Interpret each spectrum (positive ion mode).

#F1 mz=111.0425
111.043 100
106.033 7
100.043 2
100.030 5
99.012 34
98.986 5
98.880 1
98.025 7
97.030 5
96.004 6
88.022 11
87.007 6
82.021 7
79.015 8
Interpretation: Mass differences fit CH4O to 79.015. No confident formula. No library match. RT 56 s.

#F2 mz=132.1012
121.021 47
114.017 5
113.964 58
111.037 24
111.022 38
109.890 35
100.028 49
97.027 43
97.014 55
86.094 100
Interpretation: Tentative composition C6H14NO2+. A better scan would help confirm this. Some main peaks are unassigned, so the spectrum may be mixed. RT 66 s.

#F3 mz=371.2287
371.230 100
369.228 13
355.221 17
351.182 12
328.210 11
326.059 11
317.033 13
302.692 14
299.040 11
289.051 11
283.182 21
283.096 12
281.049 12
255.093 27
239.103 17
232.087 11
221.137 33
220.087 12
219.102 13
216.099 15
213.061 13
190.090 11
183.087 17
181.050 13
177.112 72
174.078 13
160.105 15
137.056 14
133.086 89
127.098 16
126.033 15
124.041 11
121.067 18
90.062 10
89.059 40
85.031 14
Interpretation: The ion is C16H35O9+. RT 153 s.

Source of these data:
Sample origin: Homo sapiens
Mass spectrometer: maXis
Preparation in this study: Skin swabs extracted; C18 reversed-phase LC-MS/MS, positive mode, maXis qTOF.
Study design: Skin swabs from Hadza people and from chimpanzees, plus environmental items such as repellents, were profiled by untargeted LC-MS/MS. The design compares skin of different body sites and species against control blanks.
Sample: method: C18 reversed-phase, positive mode, maXis; material: skin swab
Data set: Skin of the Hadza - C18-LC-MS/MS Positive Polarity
Keywords: food, honey, plants, environment
